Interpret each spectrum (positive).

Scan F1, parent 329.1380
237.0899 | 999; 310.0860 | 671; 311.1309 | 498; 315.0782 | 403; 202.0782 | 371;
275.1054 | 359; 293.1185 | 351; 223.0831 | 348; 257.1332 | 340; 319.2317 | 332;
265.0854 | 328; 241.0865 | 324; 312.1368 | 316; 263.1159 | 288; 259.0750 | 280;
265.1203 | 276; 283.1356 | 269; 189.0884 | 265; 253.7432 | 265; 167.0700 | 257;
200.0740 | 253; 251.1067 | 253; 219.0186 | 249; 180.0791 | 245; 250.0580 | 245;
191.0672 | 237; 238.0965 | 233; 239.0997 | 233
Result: The ion is C19H21O5+. Much of the strong signal is not assigned to this ion. It comes off at 189 s.

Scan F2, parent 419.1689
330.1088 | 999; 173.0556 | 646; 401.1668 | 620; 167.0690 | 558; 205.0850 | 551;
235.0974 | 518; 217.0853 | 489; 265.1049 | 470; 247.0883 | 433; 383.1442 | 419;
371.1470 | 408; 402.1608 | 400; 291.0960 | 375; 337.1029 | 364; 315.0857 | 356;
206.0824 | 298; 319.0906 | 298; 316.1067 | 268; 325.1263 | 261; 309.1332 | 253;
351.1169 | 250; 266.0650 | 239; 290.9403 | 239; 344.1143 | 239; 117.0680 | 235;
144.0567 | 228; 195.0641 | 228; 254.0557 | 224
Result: [M+H]+ of C22H26O8; best candidate, uncertain: syringaresinol, COc1cc(C2OCC3C(c4cc(OC)c(O)c(OC)c4)OCC23)cc(OC)c1O. It comes off at 190 s.

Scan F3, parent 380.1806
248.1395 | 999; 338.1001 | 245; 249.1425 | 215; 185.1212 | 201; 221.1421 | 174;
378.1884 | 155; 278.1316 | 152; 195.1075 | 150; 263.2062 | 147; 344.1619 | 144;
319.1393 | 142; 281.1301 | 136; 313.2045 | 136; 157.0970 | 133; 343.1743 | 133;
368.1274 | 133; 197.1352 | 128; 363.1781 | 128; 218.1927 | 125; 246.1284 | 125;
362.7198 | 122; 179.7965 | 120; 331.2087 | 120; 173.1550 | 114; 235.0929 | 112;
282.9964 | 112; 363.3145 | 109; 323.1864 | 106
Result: Neutral losses: C5H8O4 to 248.1395. Low-mass fragments fit 173.1550 C10H21O2+. Formula: undetermined. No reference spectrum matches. It comes off at 190 s.

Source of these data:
Sample origin: Homo sapiens
Instrument: maXis
Treatment: common beauty products applied
Time: week 5.5
Method: C18 positive ESI, maXis Q-TOF
Material: skin swab, Arm
Clinical group: healthy
Study: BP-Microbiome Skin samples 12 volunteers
